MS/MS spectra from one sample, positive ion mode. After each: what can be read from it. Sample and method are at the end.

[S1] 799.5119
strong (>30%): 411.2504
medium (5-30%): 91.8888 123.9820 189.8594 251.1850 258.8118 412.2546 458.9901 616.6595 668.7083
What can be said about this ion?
The ion is C48H72NaO8+. A better scan would help confirm this. Confidence 0.97. tR 4.8 min.
Peak assignments: 251.1850 C12H27O5+; 411.2504 C24H36NaO4+

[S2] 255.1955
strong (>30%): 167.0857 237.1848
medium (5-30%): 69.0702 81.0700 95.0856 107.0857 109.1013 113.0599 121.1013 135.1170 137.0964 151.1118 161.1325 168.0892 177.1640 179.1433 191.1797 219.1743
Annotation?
C15H27O3+; most likely C15H26O3 as [M+H]+. No structure assigned. Confidence 0.90. tR 4.6 min.
Peak assignments: 69.0702 C5H9+; 81.0700 C6H9+; 95.0856 C7H11+; 107.0857 C8H11+; 109.1013 C8H13+; 113.0599 C6H9O2+; 121.1013 C9H13+; 135.1170 C10H15+; 137.0964 C9H13O+; 151.1118 C10H15O+; 161.1325 C12H17+; 177.1640 C13H21+; 179.1433 C12H19O+; 191.1797 C14H23+; 219.1743 C15H23O+; 237.1848 C15H25O2+

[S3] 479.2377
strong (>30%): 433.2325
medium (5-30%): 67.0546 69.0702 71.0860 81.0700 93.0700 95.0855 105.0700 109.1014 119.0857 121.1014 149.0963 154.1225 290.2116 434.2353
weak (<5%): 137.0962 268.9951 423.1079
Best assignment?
Mass differences fit CH2O2 to 433.2325. Low-mass fragments fit 154.1225 C9H16NO+, 149.0963 C10H13O+, 121.1014 C9H13+, 119.0857 C9H11+, 109.1014 C8H13+, 105.0700 C8H9+, 95.0855 C7H11+, 93.0700 C7H9+, 81.0700 C6H9+, 71.0860 C5H11+, 69.0702 C5H9+, 67.0546 C5H7+. No formula scored well. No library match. tR 4.8 min.

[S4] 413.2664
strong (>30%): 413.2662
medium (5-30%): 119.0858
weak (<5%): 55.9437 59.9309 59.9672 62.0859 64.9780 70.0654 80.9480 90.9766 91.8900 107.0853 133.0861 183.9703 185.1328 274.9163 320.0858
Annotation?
Low-mass fragments fit 133.0861 C6H13O3+, 119.0858 C9H11+, 107.0853 C8H11+, 70.0654 C4H8N+. Possible markers: 70.0654 (proline immonium). No formula scored well. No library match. tR 4.7 min.

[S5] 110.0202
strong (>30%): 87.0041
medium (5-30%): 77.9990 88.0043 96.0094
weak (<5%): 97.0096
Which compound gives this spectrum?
Likely magnesium adduct ion: MgC2H4N3O+. A better scan would help confirm this. Confidence 0.89. tR 4.6 min.

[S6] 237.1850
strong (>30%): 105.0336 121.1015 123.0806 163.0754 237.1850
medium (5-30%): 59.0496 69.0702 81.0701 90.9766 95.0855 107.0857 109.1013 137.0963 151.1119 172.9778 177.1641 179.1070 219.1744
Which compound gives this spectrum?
C15H25O2+; most likely C15H24O2 as [M+H]+. No structure assigned. Confidence 0.80. tR 4.6 min.
Peak assignments: 59.0496 C3H7O+; 69.0702 C5H9+; 81.0701 C6H9+; 95.0855 C7H11+; 105.0336 C7H5O+; 107.0857 C8H11+; 109.1013 C8H13+; 121.1015 C9H13+; 123.0806 C8H11O+; 137.0963 C9H13O+; 151.1119 C10H15O+; 177.1641 C13H21+; 179.1070 C11H15O2+; 219.1744 C15H23O+; 237.1850 C15H25O2+ (precursor)

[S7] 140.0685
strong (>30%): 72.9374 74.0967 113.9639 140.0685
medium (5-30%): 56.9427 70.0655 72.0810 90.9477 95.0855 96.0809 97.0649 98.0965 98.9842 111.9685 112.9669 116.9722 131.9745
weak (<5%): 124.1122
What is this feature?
Tentative composition C5H11NNaO2+. This spectrum alone may not be enough to confirm it. Much of the strong signal is not assigned to this ion. tR 4.6 min.

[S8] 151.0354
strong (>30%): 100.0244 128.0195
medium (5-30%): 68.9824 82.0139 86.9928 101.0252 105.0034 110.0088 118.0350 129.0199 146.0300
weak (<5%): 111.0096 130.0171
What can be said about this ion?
Likely magnesium adduct ion: MgC5H7N2O2+. Confidence 0.79. tR 4.7 min.

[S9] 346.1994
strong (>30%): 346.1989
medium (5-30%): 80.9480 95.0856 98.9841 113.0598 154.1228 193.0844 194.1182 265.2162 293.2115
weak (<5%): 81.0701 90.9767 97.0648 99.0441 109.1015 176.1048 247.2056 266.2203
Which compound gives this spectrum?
Tentative composition C18H29NNaO4+. This ion alone may not settle the call. Confidence 0.72. tR 4.6 min.
Peak assignments: 81.0701 C6H9+; 95.0856 C7H11+; 97.0648 C6H9O+; 99.0441 C5H7O2+; 109.1015 C8H13+; 113.0598 C6H9O2+; 154.1228 C9H16NO+; 176.1048 C9H15NNaO+; 193.0844 C9H14NaO3+; 194.1182 C11H16NO2+; 247.2056 C17H27O+; 265.2162 C17H29O2+; 293.2115 C18H29O3+; 346.1989 C18H29NNaO4+ (precursor)

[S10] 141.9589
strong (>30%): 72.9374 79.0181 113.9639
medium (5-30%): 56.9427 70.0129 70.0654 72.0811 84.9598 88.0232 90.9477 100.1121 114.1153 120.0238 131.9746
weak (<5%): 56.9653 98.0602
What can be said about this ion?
Likely iron adduct ion: FeC3H4NO2+. Confidence 0.97. tR 4.6 min.

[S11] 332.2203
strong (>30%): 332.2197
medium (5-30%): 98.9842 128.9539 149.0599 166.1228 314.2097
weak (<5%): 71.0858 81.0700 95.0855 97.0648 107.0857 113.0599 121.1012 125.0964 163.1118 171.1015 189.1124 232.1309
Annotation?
Tentative composition C18H31NNaO3+. This ion alone may not settle the call. Confidence 0.86. tR 4.6 min.
Peak assignments: 71.0858 C5H11+; 81.0700 C6H9+; 95.0855 C7H11+; 97.0648 C6H9O+; 107.0857 C8H11+; 113.0599 C6H9O2+; 121.1012 C9H13+; 125.0964 C8H13O+; 149.0599 C9H9O2+; 163.1118 C11H15O+; 166.1228 C10H16NO+; 171.1015 C9H15O3+; 232.1309 C12H19NNaO2+; 314.2097 C18H29NNaO2+; 332.2197 C18H31NNaO3+ (precursor)

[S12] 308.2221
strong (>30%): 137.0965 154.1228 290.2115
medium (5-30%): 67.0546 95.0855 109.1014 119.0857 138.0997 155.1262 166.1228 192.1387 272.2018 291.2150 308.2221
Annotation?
Tentatively O=C(O)CC1(CN2CC3(CCCCC3)CC2=O)CCCCC1 or a related isomer (C18H29NO3, [M+H]+). Confidence 0.52. tR 4.8 min.
Ranked candidates for C18H29NO3 [M+H]+: O=C(O)CC1(CN2CC3(CCCCC3)CC2=O)CCCCC1 (0.37); other (0.63)
Peak assignments: 67.0546 C5H7+; 95.0855 C7H11+; 109.1014 C8H13+; 119.0857 C9H11+; 137.0965 C9H13O+; 154.1228 C9H16NO+; 166.1228 C10H16NO+; 192.1387 C12H18NO+; 272.2018 C18H26NO+; 290.2115 C18H28NO2+; 308.2221 C18H30NO3+ (precursor)

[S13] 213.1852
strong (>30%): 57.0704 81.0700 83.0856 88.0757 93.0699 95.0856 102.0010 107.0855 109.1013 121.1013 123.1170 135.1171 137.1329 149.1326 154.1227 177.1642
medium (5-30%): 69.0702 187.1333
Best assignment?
Mass differences fit 2 H2O to 177.1642. Low-mass fragments fit 154.1227 C9H16NO+, 137.1329 C10H17+, 123.1170 C9H15+, 109.1013 C8H13+, 95.0856 C7H11+, 83.0856 C6H11+, 81.0700 C6H9+, 69.0702 C5H9+, 57.0704 C4H9+. No formula scored well. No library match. tR 4.6 min.

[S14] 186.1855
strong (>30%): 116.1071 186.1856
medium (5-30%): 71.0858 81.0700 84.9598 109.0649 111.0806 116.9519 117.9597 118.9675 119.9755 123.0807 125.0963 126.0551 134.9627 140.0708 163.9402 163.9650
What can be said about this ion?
C11H24NO+; most likely C11H23NO as [M+H]+. No structure assigned. tR 4.9 min.

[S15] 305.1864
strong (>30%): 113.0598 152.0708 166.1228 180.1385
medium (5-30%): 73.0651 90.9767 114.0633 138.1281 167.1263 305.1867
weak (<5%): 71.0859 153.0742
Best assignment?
Low-mass fragments fit 166.1228 C10H16NO+, 152.0708 C8H10NO2+, 138.1281 C9H16N+, 113.0598 C6H9O2+, 73.0651 C4H9O+. Ranked ion formulas (unconfirmed): C17H25N2O3+ 0.33. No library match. tR 4.6 min.

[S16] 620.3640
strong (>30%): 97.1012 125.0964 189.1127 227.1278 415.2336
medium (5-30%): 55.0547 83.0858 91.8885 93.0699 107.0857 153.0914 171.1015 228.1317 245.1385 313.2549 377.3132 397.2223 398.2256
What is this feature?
Tentative composition C30H54NO12+. tR 4.8 min.
Peak assignments: 55.0547 C4H7+; 83.0858 C6H11+; 93.0699 C7H9+; 97.1012 C7H13+; 107.0857 C8H11+; 125.0964 C8H13O+; 153.0914 C9H13O2+; 171.1015 C9H15O3+; 189.1127 C9H17O4+; 227.1278 C12H19O4+; 245.1385 C12H21O5+; 397.2223 C21H33O7+; 415.2336 C21H35O8+

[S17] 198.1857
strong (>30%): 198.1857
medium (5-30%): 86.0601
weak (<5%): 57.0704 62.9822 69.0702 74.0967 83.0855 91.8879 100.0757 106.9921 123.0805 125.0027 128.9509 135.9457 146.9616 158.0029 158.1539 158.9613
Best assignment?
C12H24NO+; most likely C12H23NO as [M+H]+. No structure assigned. A better scan would help confirm this. Confidence 0.81. tR 4.8 min.
Peak assignments: 57.0704 C4H9+; 69.0702 C5H9+; 74.0967 C4H12N+; 83.0855 C6H11+; 86.0601 C4H8NO+; 100.0757 C5H10NO+; 158.1539 C9H20NO+; 198.1857 C12H24NO+ (precursor)

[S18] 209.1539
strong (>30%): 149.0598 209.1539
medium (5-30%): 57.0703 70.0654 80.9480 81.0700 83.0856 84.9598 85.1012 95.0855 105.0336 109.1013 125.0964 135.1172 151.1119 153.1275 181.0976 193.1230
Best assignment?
Low-mass fragments fit 153.1275 C10H17O+, 151.1119 C10H15O+, 135.1172 C10H15+, 125.0964 C8H13O+, 109.1013 C8H13+, 95.0855 C7H11+, 85.1012 C6H13+, 83.0856 C6H11+, 81.0700 C6H9+, 57.0703 C4H9+. No formula scored well. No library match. tR 4.6 min.

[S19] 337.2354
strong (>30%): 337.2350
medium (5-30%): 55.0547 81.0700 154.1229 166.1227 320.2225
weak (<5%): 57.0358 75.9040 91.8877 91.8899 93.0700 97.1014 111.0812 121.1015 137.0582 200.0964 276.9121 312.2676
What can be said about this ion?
Tentative composition C18H34NaO4+. A better scan would help confirm this. tR 4.7 min.

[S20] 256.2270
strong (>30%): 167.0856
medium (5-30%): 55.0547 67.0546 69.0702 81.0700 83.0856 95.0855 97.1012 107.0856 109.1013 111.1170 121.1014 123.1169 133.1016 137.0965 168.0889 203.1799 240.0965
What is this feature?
Tentative composition C15H30NO2+. This ion alone may not settle the call. Much of the strong signal is not assigned to this ion. tR 4.8 min.

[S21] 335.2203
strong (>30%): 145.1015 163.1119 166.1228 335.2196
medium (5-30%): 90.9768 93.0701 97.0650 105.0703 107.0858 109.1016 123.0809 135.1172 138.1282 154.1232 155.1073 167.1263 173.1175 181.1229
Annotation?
Low-mass fragments fit 173.1175 C9H17O3+, 163.1119 C11H15O+, 155.1073 C9H15O2+, 154.1232 C9H16NO+, 145.1015 C11H13+, 138.1282 C9H16N+, 135.1172 C10H15+, 123.0809 C8H11O+, 109.1016 C8H13+, 107.0858 C8H11+, 105.0703 C8H9+, 97.0650 C6H9O+, 93.0701 C7H9+. No formula scored well. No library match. tR 4.6 min.

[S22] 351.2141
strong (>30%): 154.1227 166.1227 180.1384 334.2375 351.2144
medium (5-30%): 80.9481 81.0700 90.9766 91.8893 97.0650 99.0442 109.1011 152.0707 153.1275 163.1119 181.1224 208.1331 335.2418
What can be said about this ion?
Tentative composition C18H32NaO5+. A better scan would help confirm this. Much of the strong signal is not assigned to this ion. tR 4.6 min.

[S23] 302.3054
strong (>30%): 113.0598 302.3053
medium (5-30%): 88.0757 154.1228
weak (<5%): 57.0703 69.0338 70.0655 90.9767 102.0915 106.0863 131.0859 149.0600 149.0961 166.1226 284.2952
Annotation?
The ion is C18H40NO2+. tR 4.7 min.

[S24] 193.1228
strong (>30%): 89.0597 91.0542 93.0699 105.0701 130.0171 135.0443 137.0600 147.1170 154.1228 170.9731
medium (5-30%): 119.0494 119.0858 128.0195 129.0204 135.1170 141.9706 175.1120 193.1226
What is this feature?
Mass differences fit H2O to 175.1120, CH2O2 to 147.1170, C4H8 to 137.0600. Low-mass fragments fit 147.1170 C11H15+, 137.0600 C8H9O2+, 135.1170 C10H15+, 119.0858 C9H11+, 105.0701 C8H9+, 93.0699 C7H9+, 91.0542 C7H7+, 89.0597 C4H9O2+. Possible markers: 91.0542 (benzyl or tropylium), 89.0597 (polyethylene glycol unit). No formula scored well. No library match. tR 4.6 min.

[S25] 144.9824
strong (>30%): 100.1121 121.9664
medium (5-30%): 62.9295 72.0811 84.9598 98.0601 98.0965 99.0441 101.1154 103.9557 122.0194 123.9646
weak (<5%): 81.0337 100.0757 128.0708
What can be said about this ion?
Reads as inorganic or metal-containing ion. A better scan would help confirm this. Confidence 0.78. tR 4.6 min.
